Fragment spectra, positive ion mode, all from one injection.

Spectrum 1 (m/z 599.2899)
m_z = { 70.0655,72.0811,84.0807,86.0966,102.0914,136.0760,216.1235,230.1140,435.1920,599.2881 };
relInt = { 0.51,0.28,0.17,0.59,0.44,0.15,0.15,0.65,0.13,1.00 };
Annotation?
Fragments with one fitting formula: 86.0966 C5H12N+, 84.0807 C5H10N+, 72.0811 C4H10N+, 70.0655 C4H8N+. RT = 132 s

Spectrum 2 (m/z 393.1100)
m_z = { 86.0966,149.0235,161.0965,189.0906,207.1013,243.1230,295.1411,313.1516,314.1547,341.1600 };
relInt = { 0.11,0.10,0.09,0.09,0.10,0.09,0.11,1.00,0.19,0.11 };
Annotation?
Neutral losses: SO3 to 313.1516. Fragments with one fitting formula: 86.0966 C5H12N+. RT = 157 s

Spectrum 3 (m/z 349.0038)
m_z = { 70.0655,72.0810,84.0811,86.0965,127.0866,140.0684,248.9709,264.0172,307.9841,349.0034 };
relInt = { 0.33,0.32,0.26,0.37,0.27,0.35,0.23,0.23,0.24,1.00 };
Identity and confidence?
Best ion formula, uncertain: C11H10N4NaO4S2+. Another ion of the same compound would help confirm this. RT = 97 s

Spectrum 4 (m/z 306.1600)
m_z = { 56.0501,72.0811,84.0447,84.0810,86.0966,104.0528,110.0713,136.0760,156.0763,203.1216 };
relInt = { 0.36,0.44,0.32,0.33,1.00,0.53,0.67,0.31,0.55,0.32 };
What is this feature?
Fragments with one fitting formula: 86.0966 C5H12N+, 84.0810 C5H10N+, 84.0447 C4H6NO+, 72.0811 C4H10N+, 56.0501 C3H6N+. RT = 37 s

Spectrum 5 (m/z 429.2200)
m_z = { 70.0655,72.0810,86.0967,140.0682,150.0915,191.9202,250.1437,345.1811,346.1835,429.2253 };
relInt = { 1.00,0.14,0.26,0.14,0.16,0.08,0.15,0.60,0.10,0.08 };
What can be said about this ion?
Fragments with one fitting formula: 86.0967 C5H12N+, 72.0810 C4H10N+, 70.0655 C4H8N+. RT = 56 s

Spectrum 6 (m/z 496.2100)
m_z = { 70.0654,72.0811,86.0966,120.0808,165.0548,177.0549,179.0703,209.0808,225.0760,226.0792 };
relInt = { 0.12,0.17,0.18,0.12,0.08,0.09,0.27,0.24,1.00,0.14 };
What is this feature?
Fragments with one fitting formula: 120.0808 C8H10N+, 86.0966 C5H12N+, 72.0811 C4H10N+, 70.0654 C4H8N+. Candidate ion formulas, none certain: C31H30NO5+ (94% of fragment height). RT = 146 s

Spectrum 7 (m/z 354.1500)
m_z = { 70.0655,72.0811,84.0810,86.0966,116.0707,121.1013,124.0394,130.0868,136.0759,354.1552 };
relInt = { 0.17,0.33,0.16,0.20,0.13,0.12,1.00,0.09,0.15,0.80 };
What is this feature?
Fragments with one fitting formula: 121.1013 C9H13+, 116.0707 C5H10NO2+, 86.0966 C5H12N+, 84.0810 C5H10N+, 72.0811 C4H10N+, 70.0655 C4H8N+. RT = 111 s

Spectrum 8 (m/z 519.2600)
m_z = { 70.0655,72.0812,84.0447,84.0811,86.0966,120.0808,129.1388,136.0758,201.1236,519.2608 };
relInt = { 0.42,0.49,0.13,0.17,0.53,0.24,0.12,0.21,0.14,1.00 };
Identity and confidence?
Fragments with one fitting formula: 129.1388 C7H17N2+, 120.0808 C8H10N+, 86.0966 C5H12N+, 84.0811 C5H10N+, 84.0447 C4H6NO+, 72.0812 C4H10N+, 70.0655 C4H8N+. RT = 132 s

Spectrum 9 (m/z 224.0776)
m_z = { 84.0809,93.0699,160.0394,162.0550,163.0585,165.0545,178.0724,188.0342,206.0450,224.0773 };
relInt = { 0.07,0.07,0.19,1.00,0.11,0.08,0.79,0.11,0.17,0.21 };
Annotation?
Ion formula C8H10N5O3+; adduct and structure open. This scan alone may not settle the call. RT = 27 s

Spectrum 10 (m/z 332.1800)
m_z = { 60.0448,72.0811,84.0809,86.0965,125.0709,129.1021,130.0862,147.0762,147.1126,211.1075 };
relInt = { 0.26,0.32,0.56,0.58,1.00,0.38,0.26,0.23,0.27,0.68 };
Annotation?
Best ion formula, uncertain: C14H26N3O6+. (p = 0.78). RT = 25 s.
Annotated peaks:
211.1075 C10H15N2O3+
147.1126 C6H15N2O2+
147.0762 C5H11N2O3+
130.0862 C6H12NO2+
129.1021 C6H13N2O+
125.0709 C6H9N2O+
86.0965 C5H12N+
84.0809 C5H10N+
72.0811 C4H10N+
60.0448 C2H6NO+

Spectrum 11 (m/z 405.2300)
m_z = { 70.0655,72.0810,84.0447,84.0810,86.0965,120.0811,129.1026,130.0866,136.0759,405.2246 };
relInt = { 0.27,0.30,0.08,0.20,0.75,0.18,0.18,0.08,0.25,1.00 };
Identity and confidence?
Fragments with one fitting formula: 120.0811 C8H10N+, 86.0965 C5H12N+, 84.0810 C5H10N+, 84.0447 C4H6NO+, 72.0810 C4H10N+, 70.0655 C4H8N+. RT = 111 s

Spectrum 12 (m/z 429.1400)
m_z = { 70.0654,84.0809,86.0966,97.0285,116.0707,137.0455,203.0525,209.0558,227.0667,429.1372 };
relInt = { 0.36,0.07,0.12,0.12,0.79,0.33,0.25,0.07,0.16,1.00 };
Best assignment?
Fragments with one fitting formula: 116.0707 C5H10NO2+, 86.0966 C5H12N+, 84.0809 C5H10N+, 70.0654 C4H8N+. Candidate ion formulas, none certain: C20H21N4O7+ (83% of fragment height). RT = 26 s

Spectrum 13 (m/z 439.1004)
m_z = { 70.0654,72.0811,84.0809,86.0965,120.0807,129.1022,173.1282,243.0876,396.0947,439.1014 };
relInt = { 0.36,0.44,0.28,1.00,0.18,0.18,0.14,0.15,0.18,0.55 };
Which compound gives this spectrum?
C17H20N4O8P+; most likely C17H19N4O8P as [M+H]+. No structure assigned. Likely class: Pteridines and derivatives. (p = 0.90). RT = 112 s.
Chance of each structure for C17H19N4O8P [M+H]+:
Cc1cc2nc3c(O)nc(=O)nc-3n(CC(O)C(O)C3COP(=O)(O)O3)c2cc1C 0.14
Cc1cc2nc3c(=O)[nH]c(=O)nc-3n(CC(O)C3OP(=O)(O)OCC3O)c2cc1C (in silico) 0.03
none of these 0.83
Annotated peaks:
439.1014 precursor
396.0947 C16H19N3O7P+ (loss of HNCO)
129.1022 C6H13N2O+
120.0807 C8H10N+
86.0965 C5H12N+
84.0809 C5H10N+
72.0811 C4H10N+
70.0654 C4H8N+

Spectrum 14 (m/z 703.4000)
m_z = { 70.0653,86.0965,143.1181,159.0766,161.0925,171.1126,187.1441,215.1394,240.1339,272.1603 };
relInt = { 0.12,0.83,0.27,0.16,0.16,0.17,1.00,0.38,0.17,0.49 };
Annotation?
Fragments with one fitting formula: 86.0965 C5H12N+, 70.0653 C4H8N+. RT = 137 s

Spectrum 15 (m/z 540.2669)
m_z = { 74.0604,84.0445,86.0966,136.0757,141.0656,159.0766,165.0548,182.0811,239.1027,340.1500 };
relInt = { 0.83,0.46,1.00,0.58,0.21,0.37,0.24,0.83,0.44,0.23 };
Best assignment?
Fragments with one fitting formula: 141.0656 C6H9N2O2+, 86.0966 C5H12N+, 84.0445 C4H6NO+, 74.0604 C3H8NO+. RT = 107 s

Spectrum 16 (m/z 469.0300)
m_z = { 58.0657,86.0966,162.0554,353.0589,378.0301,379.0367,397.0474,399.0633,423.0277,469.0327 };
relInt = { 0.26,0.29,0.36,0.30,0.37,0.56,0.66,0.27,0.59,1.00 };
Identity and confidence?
Fragments with one fitting formula: 86.0966 C5H12N+, 58.0657 C3H8N+. RT = 100 s

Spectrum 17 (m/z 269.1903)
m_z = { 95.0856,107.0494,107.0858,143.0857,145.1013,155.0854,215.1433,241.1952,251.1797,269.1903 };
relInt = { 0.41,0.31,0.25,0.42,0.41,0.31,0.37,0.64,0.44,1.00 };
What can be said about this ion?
Neutral losses: H2O to 251.1797, CO to 241.1952. Fragments with one fitting formula: 155.0854 C12H11+, 145.1013 C11H13+, 143.0857 C11H11+, 107.0858 C8H11+, 95.0856 C7H11+. RT = 156 s

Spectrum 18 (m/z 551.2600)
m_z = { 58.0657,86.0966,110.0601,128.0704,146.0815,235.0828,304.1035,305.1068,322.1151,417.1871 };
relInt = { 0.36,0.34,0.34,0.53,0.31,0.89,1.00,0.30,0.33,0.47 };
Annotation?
Fragments with one fitting formula: 146.0815 C6H12NO3+, 86.0966 C5H12N+, 58.0657 C3H8N+. RT = 106 s

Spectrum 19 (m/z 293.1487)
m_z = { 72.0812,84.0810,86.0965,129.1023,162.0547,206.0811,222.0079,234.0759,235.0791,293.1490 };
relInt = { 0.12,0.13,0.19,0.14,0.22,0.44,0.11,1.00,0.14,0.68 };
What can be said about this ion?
Best ion formula, uncertain: C15H21N2O4+. This spectrum alone may not be enough to confirm it. (p = 0.62). RT = 45 s.
Annotated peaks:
293.1490 precursor
234.0759 C12H12NO4+ (loss of C3H9N)
206.0811 C11H12NO3+ (loss of C4H9NO)
162.0547 C9H8NO2+
129.1023 C6H13N2O+
86.0965 C5H12N+
84.0810 C5H10N+
72.0812 C4H10N+

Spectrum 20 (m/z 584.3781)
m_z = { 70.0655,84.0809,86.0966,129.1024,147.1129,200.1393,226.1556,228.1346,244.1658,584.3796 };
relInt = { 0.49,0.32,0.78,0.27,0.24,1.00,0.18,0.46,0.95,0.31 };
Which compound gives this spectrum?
Fragments with one fitting formula: 86.0966 C5H12N+, 84.0809 C5H10N+, 70.0655 C4H8N+. RT = 123 s

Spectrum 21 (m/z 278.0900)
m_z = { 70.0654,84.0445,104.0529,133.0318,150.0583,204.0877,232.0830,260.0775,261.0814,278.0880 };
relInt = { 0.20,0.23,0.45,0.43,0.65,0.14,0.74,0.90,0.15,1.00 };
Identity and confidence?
Fragments with one fitting formula: 84.0445 C4H6NO+, 70.0654 C4H8N+. Candidate ion formulas, none certain: C9H17N3O5P+ (78% of fragment height). RT = 29 s

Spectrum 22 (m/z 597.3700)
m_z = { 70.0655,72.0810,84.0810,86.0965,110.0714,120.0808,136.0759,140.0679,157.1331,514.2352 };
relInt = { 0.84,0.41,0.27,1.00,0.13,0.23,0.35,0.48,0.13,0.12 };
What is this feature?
Fragments with one fitting formula: 120.0808 C8H10N+, 86.0965 C5H12N+, 84.0810 C5H10N+, 72.0810 C4H10N+, 70.0655 C4H8N+. RT = 149 s

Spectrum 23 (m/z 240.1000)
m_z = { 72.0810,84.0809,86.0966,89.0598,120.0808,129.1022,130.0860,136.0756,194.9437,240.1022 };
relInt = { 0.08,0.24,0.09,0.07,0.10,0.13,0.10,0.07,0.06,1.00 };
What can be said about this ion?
Fragments with one fitting formula: 120.0808 C8H10N+, 89.0598 C4H9O2+, 86.0966 C5H12N+, 84.0809 C5H10N+, 72.0810 C4H10N+. RT = 32 s

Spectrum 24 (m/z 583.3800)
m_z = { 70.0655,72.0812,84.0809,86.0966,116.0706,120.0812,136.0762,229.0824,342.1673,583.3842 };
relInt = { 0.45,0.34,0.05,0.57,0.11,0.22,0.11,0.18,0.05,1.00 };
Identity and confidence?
Best ion formula, uncertain: C28H51N6O7+. This spectrum alone may not be enough to confirm it. (p = 0.56). RT = 159 s.
Annotated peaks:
583.3842 precursor
342.1673 C15H24N3O6+
136.0762 C8H10NO+
120.0812 C8H10N+
116.0706 C5H10NO2+
86.0966 C5H12N+
84.0809 C5H10N+
72.0812 C4H10N+
70.0655 C4H8N+

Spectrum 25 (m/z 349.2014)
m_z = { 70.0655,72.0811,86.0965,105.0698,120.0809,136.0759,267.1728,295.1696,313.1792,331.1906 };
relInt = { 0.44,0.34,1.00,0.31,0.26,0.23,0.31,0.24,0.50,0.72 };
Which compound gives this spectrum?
Neutral losses: H2O to 331.1906, 2 H2O to 313.1792, 3 H2O to 295.1696. Fragments with one fitting formula: 120.0809 C8H10N+, 105.0698 C8H9+, 86.0965 C5H12N+, 72.0811 C4H10N+, 70.0655 C4H8N+. RT = 139 s

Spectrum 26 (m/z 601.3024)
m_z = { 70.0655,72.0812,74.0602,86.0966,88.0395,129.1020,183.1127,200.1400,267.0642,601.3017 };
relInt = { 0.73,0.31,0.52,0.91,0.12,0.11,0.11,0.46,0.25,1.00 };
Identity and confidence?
Fragments with one fitting formula: 88.0395 C3H6NO2+, 86.0966 C5H12N+, 74.0602 C3H8NO+, 72.0812 C4H10N+, 70.0655 C4H8N+. RT = 124 s

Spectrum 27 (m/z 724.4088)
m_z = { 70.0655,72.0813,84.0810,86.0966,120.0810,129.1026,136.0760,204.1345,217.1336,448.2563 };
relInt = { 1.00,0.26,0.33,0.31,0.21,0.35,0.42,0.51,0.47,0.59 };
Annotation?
Fragments with one fitting formula: 120.0810 C8H10N+, 86.0966 C5H12N+, 84.0810 C5H10N+, 72.0813 C4H10N+, 70.0655 C4H8N+. RT = 146 s

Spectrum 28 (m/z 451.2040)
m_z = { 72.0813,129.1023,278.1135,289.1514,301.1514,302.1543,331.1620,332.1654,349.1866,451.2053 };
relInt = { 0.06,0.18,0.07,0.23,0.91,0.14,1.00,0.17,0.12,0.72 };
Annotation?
Neutral losses: C6H10O5 to 289.1514. Fragments with one fitting formula: 72.0813 C4H10N+. Candidate ion formulas, none certain: C26H31N2O3S+ (88% of fragment height). RT = 65 s

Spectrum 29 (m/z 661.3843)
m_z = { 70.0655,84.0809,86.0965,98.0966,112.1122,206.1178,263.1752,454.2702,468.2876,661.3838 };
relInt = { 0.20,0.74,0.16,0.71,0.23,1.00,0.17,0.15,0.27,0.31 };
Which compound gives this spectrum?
Fragments with one fitting formula: 112.1122 C7H14N+, 98.0966 C6H12N+, 86.0965 C5H12N+, 84.0809 C5H10N+, 70.0655 C4H8N+. RT = 125 s

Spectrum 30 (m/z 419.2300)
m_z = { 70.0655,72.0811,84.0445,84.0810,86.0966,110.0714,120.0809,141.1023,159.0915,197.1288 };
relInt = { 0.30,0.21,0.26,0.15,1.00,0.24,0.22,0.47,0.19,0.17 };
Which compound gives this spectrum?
Best ion formula, uncertain: C21H31N4O5+. (p = 0.68). RT = 134 s.
Annotated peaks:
197.1288 C10H17N2O2+
159.0915 C10H11N2+
141.1023 C7H13N2O+
120.0809 C8H10N+
110.0714 C5H8N3+
86.0966 C5H12N+
84.0810 C5H10N+
84.0445 C4H6NO+
72.0811 C4H10N+
70.0655 C4H8N+

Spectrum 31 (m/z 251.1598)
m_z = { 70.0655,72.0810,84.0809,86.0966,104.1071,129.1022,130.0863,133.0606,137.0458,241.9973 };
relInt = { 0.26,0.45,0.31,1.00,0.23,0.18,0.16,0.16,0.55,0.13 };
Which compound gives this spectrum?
Best ion formula, uncertain: C10H23N2O5+. Another ion of the same compound would help confirm this. (p = 0.89). RT = 36 s.
Annotated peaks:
133.0606 C4H9N2O3+
130.0863 C6H12NO2+
129.1022 C6H13N2O+
104.1071 C5H14NO+
86.0966 C5H12N+
84.0809 C5H10N+
72.0810 C4H10N+
70.0655 C4H8N+

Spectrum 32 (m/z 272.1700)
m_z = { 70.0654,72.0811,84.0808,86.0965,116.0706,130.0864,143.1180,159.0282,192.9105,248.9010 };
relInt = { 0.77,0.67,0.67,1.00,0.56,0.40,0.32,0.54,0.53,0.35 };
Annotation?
Fragments with one fitting formula: 116.0706 C5H10NO2+, 86.0965 C5H12N+, 84.0808 C5H10N+, 72.0811 C4H10N+, 70.0654 C4H8N+. RT = 34 s

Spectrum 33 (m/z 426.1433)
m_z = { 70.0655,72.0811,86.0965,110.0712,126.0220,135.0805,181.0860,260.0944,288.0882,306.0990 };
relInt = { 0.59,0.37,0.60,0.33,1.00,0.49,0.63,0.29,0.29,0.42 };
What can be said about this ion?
Fragments with one fitting formula: 86.0965 C5H12N+, 72.0811 C4H10N+, 70.0655 C4H8N+. Candidate ion formulas, none certain: C25H20N3O4+ (100% of fragment height). RT = 111 s

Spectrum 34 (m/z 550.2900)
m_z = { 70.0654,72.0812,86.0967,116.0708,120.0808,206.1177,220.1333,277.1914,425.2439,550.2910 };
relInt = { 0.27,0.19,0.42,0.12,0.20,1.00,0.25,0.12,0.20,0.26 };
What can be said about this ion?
Fragments with one fitting formula: 120.0808 C8H10N+, 116.0708 C5H10NO2+, 86.0967 C5H12N+, 72.0812 C4H10N+, 70.0654 C4H8N+. RT = 149 s

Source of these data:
Source: Mus musculus
Acquired on: Q Exactive
Preparation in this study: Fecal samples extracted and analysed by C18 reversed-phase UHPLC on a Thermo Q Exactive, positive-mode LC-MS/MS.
Sample: material: feces; medium: high-fat diet; latitude and longitude as deposited: 42.06 N, 87.67 W; method: C18 RP UHPLC, Q Exactive, positive mode; strain: C57BL/6N; treatment: control (no sleep disruption); time: day 4 of sleep disruption
Study: ONR MouseStudy
MassIVE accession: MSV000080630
